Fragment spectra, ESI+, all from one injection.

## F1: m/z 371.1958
101.0591/2% C5H9O2+, 130.0653/2% C9H8N+, 133.0641/2% C9H9O+, 148.0739/2%
171.0933/6%, 180.0645/2% C9H10NO3+, 197.1062/2% C13H13N2+, 209.1060/5% C14H13N2+
253.1317/6% C16H17N2O+, 254.1306/2%, 271.1436/42% C16H19N2O2+, 272.1465/7%
353.1891/2%, 371.1958/100% precursor
ID: Ion C21H27N2O4+, likely [M+H]+ of C21H26N2O4; structure open. Confidence 0.83. Observed at 4.3 min.

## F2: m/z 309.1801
122.0584/11%, 123.0449/19% C7H7O2+, 124.0767/11%, 126.0927/18%
130.0651/14% C9H8N+, 136.0752/65% C8H10NO+, 138.0920/56% C8H12NO+, 139.0920/11%
152.0706/15% C8H10NO2+, 164.0708/100% C9H10NO2+, 165.0732/16%, 166.0859/28% C9H12NO2+
261.1029/28%, 262.1007/11%
ID: Ion C16H25N2O4+, likely [M+H]+ of C16H24N2O4; structure open. This scan alone may not settle the call. Confidence 0.77. Observed at 4.0 min.

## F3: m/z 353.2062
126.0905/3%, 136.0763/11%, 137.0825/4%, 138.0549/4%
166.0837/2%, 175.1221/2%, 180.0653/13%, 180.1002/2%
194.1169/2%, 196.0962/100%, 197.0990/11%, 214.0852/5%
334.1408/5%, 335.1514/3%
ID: By mass alone: 136.0763 C8H10NO+. Candidate ion formulas, none certain: C18H29N2O5+, score 0.22. Observed at 4.2 min.

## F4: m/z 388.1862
112.0885/11%, 133.0651/48% C9H9O+, 163.0746/11% C10H11O2+, 173.0594/15% C11H9O2+
180.1007/11% C10H14NO2+, 191.0695/90% C11H11O3+, 192.0723/9%, 221.0896/10%
274.1591/8%, 311.1271/11% C19H19O4+ (CH7N3O lost), 353.1451/23%, 371.1556/11%
386.2170/7%, 388.1853/100% precursor
ID: Ion C20H26N3O5+, likely [M+H]+ of C20H25N3O5; structure open. Confidence 0.80. Observed at 4.4 min.

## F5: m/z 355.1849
126.0912/5% C7H12NO+, 136.0759/9% C8H10NO+, 138.0548/17% C7H8NO2+, 148.0401/5% C8H6NO2+
152.0709/15% C8H10NO2+, 166.0488/10% C8H8NO3+, 166.0848/5%, 180.0646/38% C9H10NO3+
182.0808/5% C9H12NO3+, 194.0805/15% C10H12NO3+, 196.0961/100% C10H14NO3+, 197.0989/10%
198.0748/28% C9H12NO4+, 212.0903/9% C10H14NO4+
ID: Ion C17H27N2O6+, likely [M+H]+ of C17H26N2O6; structure open. This scan alone may not settle the call. Confidence 0.76. Observed at 4.0 min.

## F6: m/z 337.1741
108.0795/15%, 134.0584/25%, 136.0759/40% C8H10NO+, 138.0917/35% C8H12NO+
148.0762/75% C9H10NO+, 152.0701/31% C8H10NO2+, 164.0706/88% C9H10NO2+, 166.0860/100% C9H12NO2+
176.0704/19% C10H10NO2+, 180.1016/20% C10H14NO2+, 194.0808/58% C10H12NO3+, 231.1474/30% C14H19N2O+
259.1433/25% C15H19N2O2+ (C2H6O3 lost), 273.1614/35%
ID: Ion formula probably C17H25N2O5+. Confidence 0.86. Observed at 4.3 min.

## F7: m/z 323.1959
108.0815/66% C7H10N+, 109.0833/5%, 120.0822/6%, 121.0870/5%
124.0756/11% C7H10NO+, 138.0921/16% C8H12NO+, 150.0915/9% C9H12NO+, 156.1019/12% C8H14NO2+
166.0859/19% C9H12NO2+, 168.1010/51% C9H14NO2+, 180.1017/100% C10H14NO2+, 181.1050/10%
245.1633/25% C15H21N2O+ (C2H6O3 lost), 305.1863/5% C17H25N2O3+ (H2O lost)
ID: Ion formula probably C17H27N2O4+. Confidence 0.64. Observed at 4.6 min.

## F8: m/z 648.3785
99.0424/28%, 111.0446/18% C6H7O2+, 131.0709/25% C6H11O3+, 133.0854/100% C6H13O3+
155.0696/55% C8H11O3+, 173.0822/18%, 175.0962/19% C8H15O4+, 177.1105/47%
195.1226/21% C8H19O5+, 239.1479/21% C10H23O6+, 243.1221/22% C12H19O5+, 261.1328/28% C12H21O6+
631.3534/74% C28H55O15+ (NH3 lost), 632.3551/36%
ID: Ion C28H58NO15+, likely [M+NH4]+ of C28H54O15; structure open. Confidence 0.90. Observed at 3.9 min.
Ranked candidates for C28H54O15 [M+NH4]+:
- OCCOCCOCCOCCOCCOCCOC1COC2C(OCCOCCOCCOCCOCCO)COC12 (in silico) (0.08)
- O=C(O)CCCCC(=O)OCCOCCOCCOCCOCCOCCOCCOCCOCCOCCOCCO (0.05)
- something else (0.87)

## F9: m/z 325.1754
136.0761/46% C8H10NO+, 137.0785/3%, 164.0710/100% C9H10NO2+, 165.0730/9%
182.0809/17% C9H12NO3+
ID: Ion formula probably C16H25N2O5+. This scan alone may not settle the call. Confidence 0.64. Observed at 4.1 min.

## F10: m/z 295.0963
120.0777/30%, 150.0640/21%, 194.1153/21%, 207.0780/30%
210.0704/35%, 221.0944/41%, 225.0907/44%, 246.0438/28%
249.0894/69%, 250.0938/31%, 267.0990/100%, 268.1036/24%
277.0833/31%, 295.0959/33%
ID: The ion is C18H15O4+. Much of the strong signal is not assigned to this ion. Observed at 4.6 min.

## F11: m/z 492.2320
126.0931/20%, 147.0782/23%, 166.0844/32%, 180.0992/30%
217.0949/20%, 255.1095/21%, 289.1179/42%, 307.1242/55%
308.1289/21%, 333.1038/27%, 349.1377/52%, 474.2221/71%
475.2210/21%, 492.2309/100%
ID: Neutral losses: H2O to 474.2221. Observed at 4.0 min.

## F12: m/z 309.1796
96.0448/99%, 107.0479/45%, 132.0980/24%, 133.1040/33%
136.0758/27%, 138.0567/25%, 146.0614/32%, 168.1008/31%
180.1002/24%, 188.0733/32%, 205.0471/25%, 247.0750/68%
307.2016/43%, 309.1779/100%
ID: By mass alone: 136.0758 C8H10NO+, 96.0448 C5H6NO+. Observed at 4.2 min.

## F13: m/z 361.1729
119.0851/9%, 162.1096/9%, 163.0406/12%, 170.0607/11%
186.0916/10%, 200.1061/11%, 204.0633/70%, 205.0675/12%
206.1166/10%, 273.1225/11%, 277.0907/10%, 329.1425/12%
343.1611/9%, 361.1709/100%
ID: By mass alone: 119.0851 C9H11+. Observed at 4.4 min.

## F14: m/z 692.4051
111.0471/28%, 131.0737/31%, 133.0869/100% C6H13O3+, 137.0609/26%
155.0711/64% C8H11O3+, 156.0762/29%, 173.0829/38% C11H11NO+•, 175.0927/41%
177.1113/56% C8H17O4+, 195.1187/30%, 383.1427/27%, 675.3770/88% C30H59O16+ (NH3 lost)
690.2579/33%, 692.4095/38% precursor
ID: The ion is C30H62NO16+. This scan alone may not settle the call. Confidence 0.93. Observed at 4.0 min.

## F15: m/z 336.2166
122.0614/16%, 124.0759/17% C7H10NO+, 136.0762/42% C8H10NO+, 138.0904/15% C8H12NO+
150.0551/23% C8H8NO2+, 152.0697/44% C8H10NO2+, 156.1034/13%, 164.0702/100% C9H10NO2+
166.0844/11%, 180.1017/80% C10H14NO2+, 181.1047/14%, 182.0802/18% C9H12NO3+
289.1526/39%, 336.2157/43% precursor
ID: Ion C19H30NO4+, likely [M+H]+ of C19H29NO4; structure open. This scan alone may not settle the call. Confidence 0.79. Observed at 4.4 min.

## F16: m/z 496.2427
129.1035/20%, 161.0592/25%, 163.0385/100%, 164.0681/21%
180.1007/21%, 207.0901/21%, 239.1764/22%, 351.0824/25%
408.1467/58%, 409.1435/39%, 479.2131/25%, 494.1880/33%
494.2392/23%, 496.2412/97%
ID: No confident match or formula. Observed at 3.9 min.

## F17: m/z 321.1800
108.0819/13%, 136.0757/21% C8H10NO+, 146.0962/14% C10H12N+, 150.0892/16%
159.1157/11% C12H15+, 162.0547/13% C9H8NO2+, 178.0866/20% C10H12NO2+, 180.1015/22% C10H14NO2+
196.0959/100% C10H14NO3+, 208.0975/12% C11H14NO3+, 219.0288/11%, 248.1272/12% C14H18NO3+ (C3H7NO lost)
276.1595/29% C16H22NO3+ (CH3NO lost), 321.1776/19% precursor
ID: Ion formula probably C17H25N2O4+. Confidence 0.68. Observed at 4.2 min.

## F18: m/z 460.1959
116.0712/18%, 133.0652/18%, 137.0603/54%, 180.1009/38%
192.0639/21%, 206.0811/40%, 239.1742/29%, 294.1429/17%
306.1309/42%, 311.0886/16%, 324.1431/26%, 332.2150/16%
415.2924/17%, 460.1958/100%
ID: By mass alone: 137.0603 C8H9O2+, 116.0712 C5H10NO2+. Observed at 3.9 min.

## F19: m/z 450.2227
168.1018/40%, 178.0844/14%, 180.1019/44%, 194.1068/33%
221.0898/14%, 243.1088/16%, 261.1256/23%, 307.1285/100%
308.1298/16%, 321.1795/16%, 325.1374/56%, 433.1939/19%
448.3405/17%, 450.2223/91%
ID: Neutral losses: C5H7NO3 to 321.1795. Candidate ion formulas, none certain: C22H32N3O7+, score 0.42. Observed at 4.2 min.

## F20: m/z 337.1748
106.0659/18% C7H8N+, 124.0756/18% C7H10NO+, 126.0917/18% C7H12NO+, 134.0627/24%
136.0753/28% C8H10NO+, 138.0912/19% C8H12NO+, 148.0746/54% C9H10NO+, 152.0704/50% C8H10NO2+
164.0705/41% C9H10NO2+, 166.0856/100% C9H12NO2+, 182.0807/40% C9H12NO3+, 194.0805/76% C10H12NO3+
231.1499/22% C14H19N2O+, 259.1401/22%
ID: Ion formula probably C17H25N2O5+. Confidence 0.60. Observed at 4.2 min.

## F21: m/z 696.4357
133.0853/100% C6H13O3+, 164.0701/24% C9H10NO2+, 175.0961/15% C8H15O4+, 177.1118/86% C8H17O4+
182.0807/26% C9H12NO3+, 221.1377/20% C10H21O5+, 265.1615/15%, 321.1807/14%
359.1551/16% C13H27O11+, 371.2192/14% C23H31O4+, 389.2530/17%, 679.4067/39% C30H63O16+ (NH3 lost)
694.2948/13%, 696.4293/29% precursor
ID: Ion formula probably C30H66NO16+. Confidence 0.87. Observed at 4.2 min.

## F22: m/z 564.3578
114.1032/10%, 116.0722/15%, 133.0865/100% C6H13O3+ (*CCOCCOCCO), 136.0764/12%
165.0529/15%, 173.1336/9%, 177.1122/54% C8H17O4+ (*CCOCCOCCOCCO), 180.1008/11% C10H14NO2+
196.0989/10%, 221.1338/18%, 251.1031/10%, 547.3296/18% C24H51O13+ (NH3 lost)
548.3303/9%, 562.2851/9%
ID: Likely dodecaethylene glycol, OCCOCCOCCOCCOCCOCCOCCOCCOCCOCCOCCOCCO (C24H50O13, [M+NH4]+). This scan alone may not settle the call. Confidence 0.76. Observed at 3.8 min.
Ranked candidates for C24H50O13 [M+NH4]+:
- dodecaethylene glycol, OCCOCCOCCOCCOCCOCCOCCOCCOCCOCCOCCOCCO (0.76)
- something else (0.24)

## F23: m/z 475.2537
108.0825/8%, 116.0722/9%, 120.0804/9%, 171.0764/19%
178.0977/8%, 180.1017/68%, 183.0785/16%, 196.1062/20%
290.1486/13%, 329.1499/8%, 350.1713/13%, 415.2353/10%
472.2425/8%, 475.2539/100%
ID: Neutral losses: C2H4O2 to 415.2353. By mass alone: 120.0804 C8H10N+. Observed at 4.4 min.

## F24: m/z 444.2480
126.0921/10% C7H12NO+, 134.0620/9%, 150.0563/13%, 152.0698/18% C8H10NO2+
180.1017/29% C10H14NO2+, 227.1183/12% C14H15N2O+, 229.1338/19% C14H17N2O+, 241.1335/9% C15H17N2O+
283.1434/15% C17H19N2O2+, 299.1393/11% C17H19N2O3+, 301.1532/100% C17H21N2O3+, 302.1567/28%
317.1469/15%, 444.2484/23% precursor
ID: Ion C24H34N3O5+, likely [M+H]+ of C24H33N3O5; structure open. Likely class: Tetrapyrroles and derivatives. Confidence 0.87. Observed at 4.6 min.

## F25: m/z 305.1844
108.0828/5%, 110.0963/4% C7H12N+, 120.0816/10% C8H10N+, 121.0871/7%
124.0761/8% C7H10NO+, 138.0915/14% C8H12NO+, 146.0255/6%, 162.0915/8% C10H12NO+
166.0869/7% C9H12NO2+, 167.0923/4%, 180.1014/100% C10H14NO2+, 181.1037/14%
228.1038/6%, 245.1655/5% C15H21N2O+ (C2H4O2 lost)
ID: Ion C17H25N2O3+, likely [M+H]+ of C17H24N2O3; structure open. This scan alone may not settle the call. Confidence 0.77. Observed at 4.3 min.

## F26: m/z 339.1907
122.0605/3%, 124.0762/2%, 126.0920/2%, 136.0762/39% C8H10NO+
137.0795/3%, 138.0902/3%, 150.0547/3%, 152.0697/4% C8H10NO2+
156.1017/2%, 164.0709/100% C9H10NO2+, 165.0733/9%, 182.0811/16% C9H12NO3+
289.1533/4% C16H21N2O3+ (CH6O2 lost)
ID: Ion formula probably C17H27N2O5+. Another ion of the same compound would help confirm this. Confidence 0.82. Observed at 4.4 min.

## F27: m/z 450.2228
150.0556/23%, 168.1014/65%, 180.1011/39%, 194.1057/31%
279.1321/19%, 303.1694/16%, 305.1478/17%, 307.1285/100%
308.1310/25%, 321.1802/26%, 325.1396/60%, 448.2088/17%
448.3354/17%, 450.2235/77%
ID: Neutral losses: C5H7NO3 to 321.1802. Candidate ion formulas, none certain: C22H32N3O7+, score 0.35. Observed at 4.1 min.

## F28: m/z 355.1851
126.0907/6% C7H12NO+, 136.0756/9% C8H10NO+, 138.0550/10% C7H8NO2+, 152.0691/9%
166.0485/5%, 180.0651/20% C9H10NO3+, 184.0579/4%, 194.0817/7% C10H12NO3+
196.0958/100% C10H14NO3+, 197.0999/9%, 198.0746/22% C9H12NO4+, 199.0795/5%
212.0904/5% C10H14NO4+, 261.1595/4% C15H21N2O2+ (C2H6O4 lost)
ID: Ion C17H27N2O6+, likely [M+H]+ of C17H26N2O6; structure open. This scan alone may not settle the call. Confidence 0.75. Observed at 4.0 min.

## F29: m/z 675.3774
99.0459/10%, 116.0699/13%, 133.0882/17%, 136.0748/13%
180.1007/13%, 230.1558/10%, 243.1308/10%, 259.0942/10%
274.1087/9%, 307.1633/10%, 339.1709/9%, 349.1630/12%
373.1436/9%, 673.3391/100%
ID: By mass alone: 116.0699 C5H10NO2+. Observed at 4.0 min.

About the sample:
Sample origin: Homo sapiens
MS platform: maXis
Preparation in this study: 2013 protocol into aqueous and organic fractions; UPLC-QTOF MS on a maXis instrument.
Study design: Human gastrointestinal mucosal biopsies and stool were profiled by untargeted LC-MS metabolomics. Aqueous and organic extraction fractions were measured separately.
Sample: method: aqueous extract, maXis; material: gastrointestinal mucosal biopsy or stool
Data set: Human dataset
